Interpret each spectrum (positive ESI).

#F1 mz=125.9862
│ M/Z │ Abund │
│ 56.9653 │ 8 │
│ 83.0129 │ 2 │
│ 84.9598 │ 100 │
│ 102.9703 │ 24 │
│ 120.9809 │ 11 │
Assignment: Reads as calcium adduct ion (CaC3H4NO2+). (p = 0.65). Retention 5.7 min.

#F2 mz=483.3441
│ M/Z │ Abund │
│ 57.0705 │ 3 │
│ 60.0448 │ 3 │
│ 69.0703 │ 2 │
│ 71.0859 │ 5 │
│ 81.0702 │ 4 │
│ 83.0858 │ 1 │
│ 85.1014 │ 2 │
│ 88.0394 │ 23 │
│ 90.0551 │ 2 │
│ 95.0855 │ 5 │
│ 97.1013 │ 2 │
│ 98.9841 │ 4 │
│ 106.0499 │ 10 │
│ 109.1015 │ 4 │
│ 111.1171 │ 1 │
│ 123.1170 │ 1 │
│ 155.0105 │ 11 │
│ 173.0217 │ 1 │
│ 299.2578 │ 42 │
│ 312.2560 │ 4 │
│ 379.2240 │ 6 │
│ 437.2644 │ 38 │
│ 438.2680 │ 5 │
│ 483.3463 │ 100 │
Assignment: Composition C29H48NaO4+; not identified further. This ion alone may not settle the call. Retention 5.7 min.

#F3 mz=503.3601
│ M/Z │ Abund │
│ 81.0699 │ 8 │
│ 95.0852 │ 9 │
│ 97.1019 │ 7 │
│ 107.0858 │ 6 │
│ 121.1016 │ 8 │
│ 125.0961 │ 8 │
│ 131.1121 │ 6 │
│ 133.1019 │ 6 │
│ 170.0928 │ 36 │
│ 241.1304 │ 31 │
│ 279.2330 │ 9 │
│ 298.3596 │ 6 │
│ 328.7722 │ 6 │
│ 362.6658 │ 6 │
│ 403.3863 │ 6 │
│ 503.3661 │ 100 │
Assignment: Small ions: 133.1019 C10H13+, 125.0961 C8H13O+, 121.1016 C9H13+, 107.0858 C8H11+, 97.1019 C7H13+, 95.0852 C7H11+, 81.0699 C6H9+. Retention 5.7 min.

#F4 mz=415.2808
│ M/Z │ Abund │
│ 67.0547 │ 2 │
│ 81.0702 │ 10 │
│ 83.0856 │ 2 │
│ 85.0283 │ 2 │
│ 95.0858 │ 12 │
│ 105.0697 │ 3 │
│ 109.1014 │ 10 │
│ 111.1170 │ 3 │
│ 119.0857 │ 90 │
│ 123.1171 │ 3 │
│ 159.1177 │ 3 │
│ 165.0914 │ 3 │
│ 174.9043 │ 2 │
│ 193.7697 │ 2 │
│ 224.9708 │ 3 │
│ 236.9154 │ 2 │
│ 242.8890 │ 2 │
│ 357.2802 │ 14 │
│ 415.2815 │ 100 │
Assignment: [M+Na]+ of C24H40O4; probably Deoxycholic acid, CC(CCC(=O)O)C1CCC2C3CCC4CC(O)CCC4(C)C3CC(O)C12C or a near isomer. Likely class: Steroids and steroid derivatives. (p = 0.76). Retention 5.7 min.
Chance of each structure for C24H40O4 [M+Na]+: 44% Deoxycholic acid, CC(CCC(=O)O)C1CCC2C3CCC4CC(O)CCC4(C)C3CC(O)C12C; 10% Isodeoxycholic acid, CC(CCC(=O)O)C1CCC2C3C(O)CC4CCCCC4(C)C3CC(O)C12C; 9% CC(CCC(=O)O)C1CCC2C3CCC4CC(O)CCC4(C)C3C(O)CC12C; 6% Hyodeoxycholic acid, CC(CCC(=O)O)C1CCC2C3CC(O)C4CC(O)CCC4(C)C3CCC12C; 5% ChenoDeoxyCholic acid, CC(CCC(=O)O)C1CCC2C3C(O)CC4CC(O)CCC4(C)C3CCC12C; 26% other
Peaks: 415.2815 C24H40NaO4+ (precursor); 357.2802 C24H37O2+ (H3NaO2 lost); 119.0857 C9H11+; 109.1014 C8H13+; 95.0858 C7H11+; 81.0702 C6H9+

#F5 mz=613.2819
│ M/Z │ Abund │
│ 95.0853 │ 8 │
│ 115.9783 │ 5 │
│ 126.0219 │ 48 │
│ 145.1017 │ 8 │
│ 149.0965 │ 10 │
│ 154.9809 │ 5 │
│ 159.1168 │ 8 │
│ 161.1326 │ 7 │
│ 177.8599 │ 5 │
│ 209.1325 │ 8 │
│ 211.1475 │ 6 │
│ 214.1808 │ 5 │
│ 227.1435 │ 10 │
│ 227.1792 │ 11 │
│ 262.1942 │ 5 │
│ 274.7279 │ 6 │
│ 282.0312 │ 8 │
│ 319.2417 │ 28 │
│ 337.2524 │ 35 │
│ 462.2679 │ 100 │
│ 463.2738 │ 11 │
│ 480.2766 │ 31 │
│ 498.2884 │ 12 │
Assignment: [M+NH4]+ of C26H45NO10S2; a weak lead is 3-Sulfocholyltaurine, CC(CCC(=O)NCCS(=O)(=O)O)C1CCC2C3C(O)CC4CC(OS(=O)(=O)O)CCC4(C)C3CC(O)C12C or something close to it. Likely class: Steroids and steroid derivatives. (p = 0.52). Retention 5.8 min.
Chance of each structure for C26H45NO10S2 [M+NH4]+: 28% 3-Sulfocholyltaurine, CC(CCC(=O)NCCS(=O)(=O)O)C1CCC2C3C(O)CC4CC(OS(=O)(=O)O)CCC4(C)C3CC(O)C12C; 14% CC(CCC(=O)NCCS(=O)(=O)O)C1CCC2C3C(OS(=O)(=O)O)CC4CC(O)CCC4(C)C3CC(O)C12C; 3% CC(CCC(=O)NCCS(=O)(=O)O)C1CCC2C3C(O)CC4CC(O)CCC4(C)C3CC(OS(=O)(=O)O)C12C (in silico); 55% other
Peaks: 462.2679 C22H40NO9+; 227.1792 C17H23+; 227.1435 C16H19O+; 214.1808 C12H24NO2+; 211.1475 C16H19+; 161.1326 C12H17+; 159.1168 C12H15+; 149.0965 C10H13O+; 145.1017 C11H13+; 126.0219 C2H8NO3S+; 95.0853 C7H11+

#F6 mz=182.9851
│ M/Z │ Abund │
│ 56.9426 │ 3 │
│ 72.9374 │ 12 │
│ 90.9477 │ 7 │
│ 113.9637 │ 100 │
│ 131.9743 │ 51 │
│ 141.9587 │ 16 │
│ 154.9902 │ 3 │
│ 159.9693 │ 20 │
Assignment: Likely inorganic or metal-containing ion. (p = 0.80). Retention 5.8 min.

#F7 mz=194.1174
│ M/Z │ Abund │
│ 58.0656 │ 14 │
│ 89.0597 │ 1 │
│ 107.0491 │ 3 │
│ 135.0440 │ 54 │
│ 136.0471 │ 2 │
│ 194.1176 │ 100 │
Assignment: [M]+ of C11H16NO2; best candidate, uncertain: (4-carboxyphenyl)methyl-trimethylazanium, C[N+](C)(C)Cc1ccc(C(=O)O)cc1. (p = 0.58). Retention 5.8 min.
Chance of each structure for C11H16NO2 [M]+: 58% (4-carboxyphenyl)methyl-trimethylazanium, C[N+](C)(C)Cc1ccc(C(=O)O)cc1; 6% (3-carboxyphenyl)methyl-trimethylazanium, C[N+](C)(C)Cc1cccc(C(=O)O)c1; 36% other
Peaks: 194.1176 C11H16NO2+ (precursor); 135.0440 C8H7O2+ (C3H9N lost); 107.0491 C7H7O+ (C4H9NO lost); 58.0656 C3H8N+

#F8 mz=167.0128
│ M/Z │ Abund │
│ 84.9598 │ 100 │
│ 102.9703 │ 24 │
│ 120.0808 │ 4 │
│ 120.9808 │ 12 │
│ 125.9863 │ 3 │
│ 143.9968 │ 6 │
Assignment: Likely inorganic or metal-containing ion. (p = 0.80). Retention 5.8 min.

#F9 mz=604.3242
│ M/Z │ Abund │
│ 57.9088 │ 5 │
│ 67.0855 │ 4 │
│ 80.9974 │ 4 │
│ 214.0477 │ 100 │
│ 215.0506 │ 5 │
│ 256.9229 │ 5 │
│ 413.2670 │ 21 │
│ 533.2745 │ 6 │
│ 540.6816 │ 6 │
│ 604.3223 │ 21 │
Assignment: Tentative composition C34H47NNaO7+. (p = 0.64). Retention 5.9 min.
Chance of each structure for C34H47NO7 [M+Na]+: 23% CC(CCC(=O)O)C1CCC2C3C(O)CC4CC(OC(=O)CC5C(=O)Nc6ccccc65)CCC4(C)C3CC(O)C12C (in silico); 77% other
Peaks: 604.3223 C34H47NNaO7+ (precursor); 214.0477 C10H9NNaO3+; 80.9974 C4HO2+

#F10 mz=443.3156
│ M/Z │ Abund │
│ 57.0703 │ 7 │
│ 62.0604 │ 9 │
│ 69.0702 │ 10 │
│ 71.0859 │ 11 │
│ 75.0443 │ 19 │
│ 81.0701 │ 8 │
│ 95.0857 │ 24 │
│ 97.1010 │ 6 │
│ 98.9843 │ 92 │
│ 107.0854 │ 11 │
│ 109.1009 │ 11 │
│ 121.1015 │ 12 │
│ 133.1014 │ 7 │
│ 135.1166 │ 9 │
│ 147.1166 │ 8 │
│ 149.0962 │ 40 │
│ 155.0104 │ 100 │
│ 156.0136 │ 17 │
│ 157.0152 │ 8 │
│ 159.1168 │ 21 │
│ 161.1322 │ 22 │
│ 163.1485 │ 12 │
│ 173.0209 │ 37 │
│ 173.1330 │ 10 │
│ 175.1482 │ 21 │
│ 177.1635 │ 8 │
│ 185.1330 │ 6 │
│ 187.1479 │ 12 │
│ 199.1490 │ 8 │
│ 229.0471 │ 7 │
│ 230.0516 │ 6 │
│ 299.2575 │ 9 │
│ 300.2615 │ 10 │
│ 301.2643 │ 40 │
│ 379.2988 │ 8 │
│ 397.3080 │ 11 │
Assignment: Tentative composition C28H43O4+. Much of the strong signal is not assigned to this ion. Retention 5.9 min.

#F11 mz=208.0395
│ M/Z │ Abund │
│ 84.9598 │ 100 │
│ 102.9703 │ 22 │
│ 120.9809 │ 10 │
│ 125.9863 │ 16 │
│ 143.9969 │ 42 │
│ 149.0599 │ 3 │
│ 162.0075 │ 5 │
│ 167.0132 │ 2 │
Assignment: Reads as calcium adduct ion (CaC7H10N3O2+). (p = 0.80). Retention 5.9 min.

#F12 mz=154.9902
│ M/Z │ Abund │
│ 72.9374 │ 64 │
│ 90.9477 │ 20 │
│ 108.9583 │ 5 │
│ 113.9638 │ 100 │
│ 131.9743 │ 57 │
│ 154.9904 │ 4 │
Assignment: Likely inorganic or metal-containing ion. (p = 0.80). Retention 5.9 min.

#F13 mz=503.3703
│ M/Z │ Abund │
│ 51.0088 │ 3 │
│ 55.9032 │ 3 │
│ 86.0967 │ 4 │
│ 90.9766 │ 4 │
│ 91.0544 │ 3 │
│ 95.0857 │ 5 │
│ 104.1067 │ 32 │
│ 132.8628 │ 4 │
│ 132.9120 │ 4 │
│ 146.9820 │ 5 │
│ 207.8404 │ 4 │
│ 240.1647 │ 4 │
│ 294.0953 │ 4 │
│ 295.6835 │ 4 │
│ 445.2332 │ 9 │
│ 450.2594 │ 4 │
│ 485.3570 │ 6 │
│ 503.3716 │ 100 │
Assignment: Small ions: 104.1067 C5H14NO+, 95.0857 C7H11+, 91.0544 C7H7+, 86.0967 C5H12N+. Possible markers: 104.1067 (choline). Tentative formulas, best first: C26H51N2O7+ (score 0.21, explains 36%). Retention 5.9 min.

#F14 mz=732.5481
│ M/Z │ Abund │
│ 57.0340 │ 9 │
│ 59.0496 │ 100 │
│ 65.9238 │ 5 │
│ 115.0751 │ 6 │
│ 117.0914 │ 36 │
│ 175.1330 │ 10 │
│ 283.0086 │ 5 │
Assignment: [M+NH4]+ of C36H74O13, probably PPG (12), CC(O)COC(C)COC(C)COC(C)COC(C)COC(C)COC(C)COC(C)COC(C)COC(C)COC(C)COC(C)CO. Likely class: Organooxygen compounds. (p = 0.80). Retention 5.9 min.
Chance of each structure for C36H74O13 [M+NH4]+: 80% PPG (12), CC(O)COC(C)COC(C)COC(C)COC(C)COC(C)COC(C)COC(C)COC(C)COC(C)COC(C)COC(C)CO; 20% other
Peaks: 175.1330 C9H19O3+; 117.0914 C6H13O2+; 115.0751 C6H11O2+; 59.0496 C3H7O+; 57.0340 C3H5O+

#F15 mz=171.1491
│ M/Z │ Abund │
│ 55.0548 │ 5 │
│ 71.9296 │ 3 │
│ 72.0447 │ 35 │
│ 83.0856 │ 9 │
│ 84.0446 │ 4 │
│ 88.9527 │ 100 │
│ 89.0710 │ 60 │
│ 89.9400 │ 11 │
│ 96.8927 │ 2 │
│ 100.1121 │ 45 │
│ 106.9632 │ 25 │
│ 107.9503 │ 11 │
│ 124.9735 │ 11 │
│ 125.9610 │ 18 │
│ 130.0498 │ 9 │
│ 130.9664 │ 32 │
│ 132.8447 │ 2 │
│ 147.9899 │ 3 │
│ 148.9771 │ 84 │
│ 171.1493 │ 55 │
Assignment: Ion C9H19N2O+, likely [M+H]+ of C9H18N2O; structure open. Much of the strong signal is not assigned to this ion. Retention 5.9 min.

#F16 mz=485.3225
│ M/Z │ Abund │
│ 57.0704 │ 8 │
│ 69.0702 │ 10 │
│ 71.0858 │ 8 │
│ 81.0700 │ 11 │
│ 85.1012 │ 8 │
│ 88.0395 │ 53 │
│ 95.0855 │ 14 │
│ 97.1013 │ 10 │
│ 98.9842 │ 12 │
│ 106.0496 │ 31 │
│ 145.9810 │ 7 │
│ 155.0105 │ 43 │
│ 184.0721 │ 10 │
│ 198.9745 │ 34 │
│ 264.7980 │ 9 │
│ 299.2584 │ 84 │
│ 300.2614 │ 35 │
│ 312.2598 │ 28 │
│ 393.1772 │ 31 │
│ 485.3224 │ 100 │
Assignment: Tentative composition C28H46NaO5+. This ion alone may not settle the call. Retention 5.9 min.
